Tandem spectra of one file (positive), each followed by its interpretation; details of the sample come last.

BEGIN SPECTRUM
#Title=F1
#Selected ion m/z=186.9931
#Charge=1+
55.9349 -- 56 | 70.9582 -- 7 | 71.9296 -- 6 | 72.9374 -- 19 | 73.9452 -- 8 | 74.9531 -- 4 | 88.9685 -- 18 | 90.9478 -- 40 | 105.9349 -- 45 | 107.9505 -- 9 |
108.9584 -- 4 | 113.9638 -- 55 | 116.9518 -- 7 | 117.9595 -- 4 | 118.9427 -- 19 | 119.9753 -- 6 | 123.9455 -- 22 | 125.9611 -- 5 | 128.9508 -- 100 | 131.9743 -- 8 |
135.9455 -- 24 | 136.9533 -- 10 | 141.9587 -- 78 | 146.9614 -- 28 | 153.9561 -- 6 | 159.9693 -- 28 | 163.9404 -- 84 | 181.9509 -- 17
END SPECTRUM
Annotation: Reads as inorganic or metal-containing ion. Retention time: 0.6 min.

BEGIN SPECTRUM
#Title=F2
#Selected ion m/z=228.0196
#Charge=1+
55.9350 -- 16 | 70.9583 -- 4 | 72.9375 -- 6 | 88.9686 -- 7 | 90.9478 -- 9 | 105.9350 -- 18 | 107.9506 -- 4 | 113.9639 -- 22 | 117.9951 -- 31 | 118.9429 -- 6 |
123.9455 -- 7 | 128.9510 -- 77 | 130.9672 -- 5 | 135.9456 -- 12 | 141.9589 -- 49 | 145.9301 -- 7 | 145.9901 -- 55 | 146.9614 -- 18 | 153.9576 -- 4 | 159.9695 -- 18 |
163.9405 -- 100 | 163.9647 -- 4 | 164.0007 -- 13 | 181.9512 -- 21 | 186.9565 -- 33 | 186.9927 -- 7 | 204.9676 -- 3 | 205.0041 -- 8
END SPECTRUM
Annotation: Reads as inorganic or metal-containing ion. Retention time: 0.6 min.

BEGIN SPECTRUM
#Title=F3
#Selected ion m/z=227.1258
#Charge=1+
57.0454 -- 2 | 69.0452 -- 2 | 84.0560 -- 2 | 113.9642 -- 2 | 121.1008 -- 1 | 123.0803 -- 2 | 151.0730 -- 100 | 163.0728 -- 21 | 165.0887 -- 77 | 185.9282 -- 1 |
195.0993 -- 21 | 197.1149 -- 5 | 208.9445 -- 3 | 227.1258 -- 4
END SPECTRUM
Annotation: Neutral losses: CH4O to 195.0993. Tentative formulas, best first: C10H20NaO4+ 0.12. Retention time: 0.7 min.

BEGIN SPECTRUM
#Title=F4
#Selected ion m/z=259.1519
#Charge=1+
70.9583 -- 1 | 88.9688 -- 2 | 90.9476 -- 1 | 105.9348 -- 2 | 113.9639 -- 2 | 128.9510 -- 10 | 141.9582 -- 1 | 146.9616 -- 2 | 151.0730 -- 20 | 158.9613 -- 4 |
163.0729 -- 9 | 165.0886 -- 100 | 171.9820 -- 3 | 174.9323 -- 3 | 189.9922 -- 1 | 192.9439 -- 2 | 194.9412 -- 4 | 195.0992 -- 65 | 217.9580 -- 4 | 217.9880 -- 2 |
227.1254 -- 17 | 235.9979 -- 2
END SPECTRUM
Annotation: Neutral losses: CH4O to 227.1254. Retention time: 0.7 min.

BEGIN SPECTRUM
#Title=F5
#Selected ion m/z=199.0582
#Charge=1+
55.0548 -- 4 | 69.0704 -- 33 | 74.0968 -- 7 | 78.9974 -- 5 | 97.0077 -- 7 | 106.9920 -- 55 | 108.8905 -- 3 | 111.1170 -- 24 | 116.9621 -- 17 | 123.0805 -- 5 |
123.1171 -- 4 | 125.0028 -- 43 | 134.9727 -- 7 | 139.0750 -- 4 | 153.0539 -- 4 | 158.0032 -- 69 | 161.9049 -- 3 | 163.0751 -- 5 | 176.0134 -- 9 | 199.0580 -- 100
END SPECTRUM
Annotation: Ion formula C7H12NaO5+; adduct and structure open. Another ion of the same compound would help confirm this. Much of the strong signal is not assigned to this ion. Retention time: 0.9 min.

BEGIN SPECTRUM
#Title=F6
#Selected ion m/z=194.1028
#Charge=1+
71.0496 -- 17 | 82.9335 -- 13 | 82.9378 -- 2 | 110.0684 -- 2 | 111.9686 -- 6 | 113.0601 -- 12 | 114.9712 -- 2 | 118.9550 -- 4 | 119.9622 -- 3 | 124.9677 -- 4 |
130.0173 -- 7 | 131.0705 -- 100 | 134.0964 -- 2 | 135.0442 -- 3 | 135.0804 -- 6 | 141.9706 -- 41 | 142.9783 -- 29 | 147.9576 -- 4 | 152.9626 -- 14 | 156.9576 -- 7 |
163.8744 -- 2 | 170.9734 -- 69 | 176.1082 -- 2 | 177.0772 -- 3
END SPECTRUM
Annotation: [M+NH4]+ of C7H12O5; a weak lead is 2-Isopropylmalic acid, CC(C)C(O)(CC(=O)O)C(=O)O or something close to it. Much of the strong signal is not assigned to this ion. Retention time: 0.9 min.

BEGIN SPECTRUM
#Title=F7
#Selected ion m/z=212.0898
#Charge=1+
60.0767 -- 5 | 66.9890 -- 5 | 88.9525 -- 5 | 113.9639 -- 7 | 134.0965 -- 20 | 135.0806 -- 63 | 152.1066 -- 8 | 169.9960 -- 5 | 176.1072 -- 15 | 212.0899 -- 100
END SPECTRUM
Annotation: Ion formula C8H15NNaO4+; adduct and structure open. Another ion of the same compound would help confirm this. Retention time: 0.9 min.

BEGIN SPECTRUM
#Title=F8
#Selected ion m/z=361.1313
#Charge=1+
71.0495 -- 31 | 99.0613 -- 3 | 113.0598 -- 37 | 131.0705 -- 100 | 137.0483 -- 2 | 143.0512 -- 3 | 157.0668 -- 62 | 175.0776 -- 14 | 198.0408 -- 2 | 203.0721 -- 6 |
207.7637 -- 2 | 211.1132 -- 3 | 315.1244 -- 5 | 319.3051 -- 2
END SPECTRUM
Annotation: Unknown. Retention time: 4.8 min.

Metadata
Source given for the study: AH 48
MS platform: Q Exactive
Data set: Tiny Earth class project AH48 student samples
